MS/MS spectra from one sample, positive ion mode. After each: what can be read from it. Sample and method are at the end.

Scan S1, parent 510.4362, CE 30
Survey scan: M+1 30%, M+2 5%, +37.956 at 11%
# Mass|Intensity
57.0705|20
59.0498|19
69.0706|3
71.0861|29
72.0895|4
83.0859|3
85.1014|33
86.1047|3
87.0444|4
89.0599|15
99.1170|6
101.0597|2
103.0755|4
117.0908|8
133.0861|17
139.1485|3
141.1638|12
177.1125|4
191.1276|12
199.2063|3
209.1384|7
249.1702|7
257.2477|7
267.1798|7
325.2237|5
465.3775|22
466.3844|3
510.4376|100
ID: Tentatively CCCCCCCCCCCCOCC(C)OCC(C)OCC(C)OCCOCCOCCO or a related isomer (C27H56O7, [M+NH4]+). (p = 0.51). Observed at 14.7 min.
Candidates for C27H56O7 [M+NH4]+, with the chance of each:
- 11% CCCCCCCCCCCCOCC(C)OCC(C)OCC(C)OCCOCCOCCO
- 89% not listed
Peak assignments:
- 57.0705: C4H9+
- 59.0498: C3H7O+
- 69.0706: C5H9+
- 71.0861: C5H11+
- 83.0859: C6H11+
- 85.1014: C6H13+
- 87.0444: C4H7O2+
- 99.1170: C7H15+
- 101.0597: C5H9O2+
- 103.0755: C5H11O2+
- 117.0908: C6H13O2+
- 139.1485: C10H19+
- 141.1638: C10H21+
- 191.1276: C9H19O4+
- 199.2063: C13H27O+
- 209.1384: C9H21O5+
- 249.1702: C12H25O5+
- 257.2477: C16H33O2+
- 267.1798: C12H27O6+
- 465.3775: C25H53O7+ (loss of C2H7N)
- 510.4376: precursor

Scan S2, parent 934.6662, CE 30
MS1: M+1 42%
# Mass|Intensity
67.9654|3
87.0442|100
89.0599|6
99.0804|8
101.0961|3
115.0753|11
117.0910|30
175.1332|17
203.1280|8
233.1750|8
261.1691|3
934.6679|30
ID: Fragments with one fitting formula: 117.0910 C6H13O2+, 115.0753 C6H11O2+, 99.0804 C6H11O+, 89.0599 C4H9O2+, 87.0442 C4H7O2+. No formula scored well. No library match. Observed at 14.7 min.

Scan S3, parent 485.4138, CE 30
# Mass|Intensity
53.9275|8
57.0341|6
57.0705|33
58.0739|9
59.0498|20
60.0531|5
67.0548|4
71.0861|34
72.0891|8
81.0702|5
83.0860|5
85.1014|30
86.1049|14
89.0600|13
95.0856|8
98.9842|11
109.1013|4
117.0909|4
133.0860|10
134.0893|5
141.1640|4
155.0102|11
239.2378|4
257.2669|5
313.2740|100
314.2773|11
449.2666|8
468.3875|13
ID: Fragments with one fitting formula: 95.0856 C7H11+, 89.0600 C4H9O2+, 85.1014 C6H13+, 71.0861 C5H11+, 57.0341 C3H5O+. No formula scored well. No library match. The spectrum may be mixed. Observed at 14.7 min.

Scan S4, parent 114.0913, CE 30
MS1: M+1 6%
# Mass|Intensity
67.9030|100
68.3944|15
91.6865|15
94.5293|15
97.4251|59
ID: Ion formula probably C6H12NO+. A better scan would help confirm this. Some main peaks are unassigned, so the spectrum may be mixed. Observed at 14.7 min.

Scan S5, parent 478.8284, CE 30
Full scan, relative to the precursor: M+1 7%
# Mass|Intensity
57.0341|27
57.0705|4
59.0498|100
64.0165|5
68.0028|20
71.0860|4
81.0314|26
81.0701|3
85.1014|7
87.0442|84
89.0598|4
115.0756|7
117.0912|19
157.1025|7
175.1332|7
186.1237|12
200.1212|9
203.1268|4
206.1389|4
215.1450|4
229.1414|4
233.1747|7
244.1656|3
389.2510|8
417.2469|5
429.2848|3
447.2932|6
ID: Fragments with one fitting formula: 117.0912 C6H13O2+, 115.0756 C6H11O2+, 87.0442 C4H7O2+, 85.1014 C6H13+. No formula scored well. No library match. Observed at 14.7 min.

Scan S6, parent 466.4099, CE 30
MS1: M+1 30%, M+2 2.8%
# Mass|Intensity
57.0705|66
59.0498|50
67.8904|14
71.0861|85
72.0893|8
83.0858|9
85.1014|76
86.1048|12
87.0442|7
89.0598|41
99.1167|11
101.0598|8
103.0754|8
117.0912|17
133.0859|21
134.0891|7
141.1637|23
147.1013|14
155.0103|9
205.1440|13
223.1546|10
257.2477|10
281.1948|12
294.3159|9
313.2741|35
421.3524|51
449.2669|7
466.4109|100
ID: Ion formula probably C25H56NO6+. (p = 0.68). Observed at 14.7 min.
Candidates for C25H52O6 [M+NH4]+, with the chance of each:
- 12% CCCCCCCCCCOCC(C)OCC(C)OCC(C)OCC(C)OCC(C)O (in silico)
- 6% CCCCCCCCCCCCOCC(C)OCC(C)OCC(C)OCCOCCO
- 4% CCCCCCCCCCOC(C)COC(C)COC(C)COC(C)COC(C)CO
- 78% not listed
Peak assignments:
- 57.0705: C4H9+
- 59.0498: C3H7O+
- 71.0861: C5H11+
- 83.0858: C6H11+
- 85.1014: C6H13+
- 87.0442: C4H7O2+
- 99.1167: C7H15+
- 101.0598: C5H9O2+
- 103.0754: C5H11O2+
- 117.0912: C6H13O2+
- 141.1637: C10H21+
- 147.1013: C7H15O3+
- 205.1440: C10H21O4+
- 223.1546: C10H23O5+
- 421.3524: C23H49O6+ (loss of C2H7N)
- 466.4109: precursor

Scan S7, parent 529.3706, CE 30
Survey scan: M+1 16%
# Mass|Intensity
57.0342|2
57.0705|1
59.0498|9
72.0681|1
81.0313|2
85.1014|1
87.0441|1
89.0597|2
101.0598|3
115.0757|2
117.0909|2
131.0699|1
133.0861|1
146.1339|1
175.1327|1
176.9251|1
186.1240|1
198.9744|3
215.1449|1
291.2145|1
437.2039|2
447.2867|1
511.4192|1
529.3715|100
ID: Fragments with one fitting formula: 131.0699 C6H11O3+, 117.0909 C6H13O2+, 115.0757 C6H11O2+, 101.0598 C5H9O2+, 89.0597 C4H9O2+, 87.0441 C4H7O2+, 85.1014 C6H13+. Possible markers: 89.0597 (polyethylene glycol unit). No formula scored well. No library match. Observed at 14.7 min.

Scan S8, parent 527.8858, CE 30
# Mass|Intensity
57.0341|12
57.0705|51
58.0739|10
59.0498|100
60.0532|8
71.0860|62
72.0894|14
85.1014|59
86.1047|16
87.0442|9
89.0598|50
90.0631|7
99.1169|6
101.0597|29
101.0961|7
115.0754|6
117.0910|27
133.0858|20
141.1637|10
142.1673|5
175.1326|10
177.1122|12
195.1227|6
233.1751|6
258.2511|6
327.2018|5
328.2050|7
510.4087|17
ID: Fragments with one fitting formula: 141.1637 C10H21+, 117.0910 C6H13O2+, 115.0754 C6H11O2+, 101.0961 C6H13O+, 101.0597 C5H9O2+, 99.1169 C7H15+, 89.0598 C4H9O2+, 87.0442 C4H7O2+, 85.1014 C6H13+, 71.0860 C5H11+, 59.0498 C3H7O+. Possible markers: 89.0598 (polyethylene glycol unit). No formula scored well. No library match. The spectrum may be mixed. Observed at 14.7 min.

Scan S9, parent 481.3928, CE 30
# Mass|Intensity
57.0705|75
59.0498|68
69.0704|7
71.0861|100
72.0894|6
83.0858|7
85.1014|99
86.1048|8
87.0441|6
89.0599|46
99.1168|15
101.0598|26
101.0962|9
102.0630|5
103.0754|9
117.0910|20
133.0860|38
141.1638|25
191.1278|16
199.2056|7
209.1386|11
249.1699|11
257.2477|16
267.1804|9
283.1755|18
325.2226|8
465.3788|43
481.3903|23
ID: Ion formula probably C25H54NO7+. What was isolated is the M+1 isotope of that ion. (p = 0.72). Observed at 14.7 min.

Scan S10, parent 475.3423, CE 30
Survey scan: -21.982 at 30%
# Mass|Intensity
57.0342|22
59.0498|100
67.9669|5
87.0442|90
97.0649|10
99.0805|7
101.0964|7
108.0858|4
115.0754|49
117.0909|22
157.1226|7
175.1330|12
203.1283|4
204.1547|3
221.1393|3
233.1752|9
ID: Fragments with one fitting formula: 157.1226 C9H17O2+, 117.0909 C6H13O2+, 115.0754 C6H11O2+, 101.0964 C6H13O+, 99.0805 C6H11O+, 97.0649 C6H9O+, 87.0442 C4H7O2+. No formula scored well. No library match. Observed at 14.7 min.

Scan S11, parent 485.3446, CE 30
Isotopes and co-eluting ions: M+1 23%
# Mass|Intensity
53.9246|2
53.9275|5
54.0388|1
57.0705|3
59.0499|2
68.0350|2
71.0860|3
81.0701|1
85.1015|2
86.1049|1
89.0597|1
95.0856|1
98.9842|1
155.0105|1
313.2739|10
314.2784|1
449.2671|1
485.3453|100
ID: Ion formula probably C25H50NaO7+. Another ion of the same compound would help confirm this. (p = 0.72). Observed at 14.7 min.
Peak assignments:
- 57.0705: C4H9+
- 59.0499: C3H7O+
- 71.0860: C5H11+
- 81.0701: C6H9+
- 85.1015: C6H13+
- 95.0856: C7H11+
- 313.2739: C19H37O3+
- 485.3453: precursor

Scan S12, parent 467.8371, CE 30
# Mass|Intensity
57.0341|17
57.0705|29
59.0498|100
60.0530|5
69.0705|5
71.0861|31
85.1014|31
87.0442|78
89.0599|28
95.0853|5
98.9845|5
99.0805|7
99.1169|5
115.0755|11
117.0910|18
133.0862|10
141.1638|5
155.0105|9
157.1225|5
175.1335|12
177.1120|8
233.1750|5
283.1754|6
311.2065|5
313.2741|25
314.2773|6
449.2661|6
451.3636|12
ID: Fragments with one fitting formula: 157.1225 C9H17O2+, 117.0910 C6H13O2+, 115.0755 C6H11O2+, 99.0805 C6H11O+, 89.0599 C4H9O2+, 87.0442 C4H7O2+, 85.1014 C6H13+, 71.0861 C5H11+, 69.0705 C5H9+, 57.0341 C3H5O+. Possible markers: 89.0599 (polyethylene glycol unit). No formula scored well. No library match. The spectrum may be mixed. Observed at 14.7 min.

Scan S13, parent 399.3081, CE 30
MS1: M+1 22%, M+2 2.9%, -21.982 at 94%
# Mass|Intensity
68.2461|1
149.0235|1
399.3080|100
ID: Composition C21H44NaO5+; not identified further. Another ion of the same compound would help confirm this. Observed at 14.7 min.

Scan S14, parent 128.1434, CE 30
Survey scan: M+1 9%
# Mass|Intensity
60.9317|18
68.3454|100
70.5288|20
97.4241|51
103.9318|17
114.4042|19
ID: Composition C8H18N+; not identified further. A better scan would help confirm this. Some main peaks are unassigned, so the spectrum may be mixed. Observed at 14.8 min.

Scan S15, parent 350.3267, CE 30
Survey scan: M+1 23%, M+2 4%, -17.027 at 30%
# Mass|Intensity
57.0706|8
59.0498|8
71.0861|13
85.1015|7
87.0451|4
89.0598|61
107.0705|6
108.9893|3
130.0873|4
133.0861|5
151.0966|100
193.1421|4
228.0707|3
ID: Tentatively 2-[2-(2-tridecoxyethoxy)ethoxy]ethanol, CCCCCCCCCCCCCOCCOCCOCCO or a related isomer (C19H40O4, [M+NH4]+). (p = 0.56). Observed at 14.8 min.
Candidates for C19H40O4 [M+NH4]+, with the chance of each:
- 56% 2-[2-(2-tridecoxyethoxy)ethoxy]ethanol, CCCCCCCCCCCCCOCCOCCOCCO
- 7% 2-[2-[2-(11-methyldodecoxy)ethoxy]ethoxy]ethanol, CC(C)CCCCCCCCCCOCCOCCOCCO
- 37% not listed
Peak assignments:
- 57.0706: C4H9+
- 59.0498: C3H7O+
- 71.0861: C5H11+
- 85.1015: C6H13+
- 107.0705: C4H11O3+
- 151.0966: C6H15O4+

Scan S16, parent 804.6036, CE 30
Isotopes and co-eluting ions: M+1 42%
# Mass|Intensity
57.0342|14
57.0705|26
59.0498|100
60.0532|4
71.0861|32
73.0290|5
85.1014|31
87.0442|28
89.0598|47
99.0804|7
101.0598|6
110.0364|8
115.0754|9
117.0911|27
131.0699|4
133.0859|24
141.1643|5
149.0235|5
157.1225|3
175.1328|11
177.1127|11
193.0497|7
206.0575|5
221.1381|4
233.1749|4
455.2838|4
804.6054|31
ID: Likely formula C40H82O14 ([M+NH4]+, ion C40H86NO14+). (p = 0.74). Observed at 14.8 min.
Candidates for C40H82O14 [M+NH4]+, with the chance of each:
- 15% CCCCCCCCCCOCC(C)OCC(C)OCC(C)OCC(C)OCCOCCOCCOCCOCCOCCOCCOCCOCCO (in silico)
- 85% not listed
Peak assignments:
- 57.0342: C3H5O+
- 57.0705: C4H9+
- 59.0498: C3H7O+
- 71.0861: C5H11+
- 73.0290: C3H5O2+
- 85.1014: C6H13+
- 87.0442: C4H7O2+
- 89.0598: C4H9O2+
- 99.0804: C6H11O+
- 101.0598: C5H9O2+
- 115.0754: C6H11O2+
- 117.0911: C6H13O2+
- 141.1643: C10H21+
- 149.0235: C8H5O3+
- 175.1328: C9H19O3+
- 177.1127: C8H17O4+
- 193.0497: C10H9O4+
- 804.6054: precursor

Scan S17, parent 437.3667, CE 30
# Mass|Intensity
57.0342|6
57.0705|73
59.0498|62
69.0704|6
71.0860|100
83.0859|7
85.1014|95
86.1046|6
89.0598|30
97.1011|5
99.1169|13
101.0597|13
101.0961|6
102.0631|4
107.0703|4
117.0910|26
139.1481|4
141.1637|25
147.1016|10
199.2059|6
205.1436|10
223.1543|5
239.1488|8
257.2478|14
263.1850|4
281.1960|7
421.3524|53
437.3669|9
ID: Likely formula C23H46O6 ([M+NH4]+, ion C23H50NO6+). What was isolated is the M+1 isotope of that ion. (p = 0.74). Observed at 14.8 min.

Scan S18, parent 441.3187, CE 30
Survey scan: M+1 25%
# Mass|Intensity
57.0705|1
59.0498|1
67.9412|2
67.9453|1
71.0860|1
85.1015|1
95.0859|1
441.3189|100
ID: Likely formula C23H46O6 ([M+Na]+, ion C23H46NaO6+). Another ion of the same compound would help confirm this. (p = 0.75). Observed at 14.8 min.
Peak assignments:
- 57.0705: C4H9+
- 59.0498: C3H7O+
- 71.0860: C5H11+
- 85.1015: C6H13+
- 95.0859: C7H11+
- 441.3189: precursor

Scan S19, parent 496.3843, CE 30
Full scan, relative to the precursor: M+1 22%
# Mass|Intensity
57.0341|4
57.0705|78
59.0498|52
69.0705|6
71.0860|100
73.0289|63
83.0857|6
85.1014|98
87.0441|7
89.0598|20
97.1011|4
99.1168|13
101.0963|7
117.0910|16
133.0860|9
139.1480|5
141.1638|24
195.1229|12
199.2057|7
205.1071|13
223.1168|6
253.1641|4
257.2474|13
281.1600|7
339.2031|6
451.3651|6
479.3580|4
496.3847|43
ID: Ion formula probably C25H54NO8+. (p = 0.66). Observed at 14.8 min.
Peak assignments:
- 57.0705: C4H9+
- 59.0498: C3H7O+
- 69.0705: C5H9+
- 71.0860: C5H11+
- 73.0289: C3H5O2+
- 83.0857: C6H11+
- 85.1014: C6H13+
- 87.0441: C4H7O2+
- 89.0598: C4H9O2+
- 97.1011: C7H13+
- 99.1168: C7H15+
- 101.0963: C6H13O+
- 117.0910: C6H13O2+
- 139.1480: C10H19+
- 141.1638: C10H21+
- 195.1229: C8H19O5+
- 199.2057: C13H27O+
- 205.1071: C9H17O5+
- 223.1168: C9H19O6+
- 257.2474: C16H33O2+
- 281.1600: C12H25O7+
- 496.3847: precursor

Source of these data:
MS platform: Thermo Scientific Q Exactive Plus
MassIVE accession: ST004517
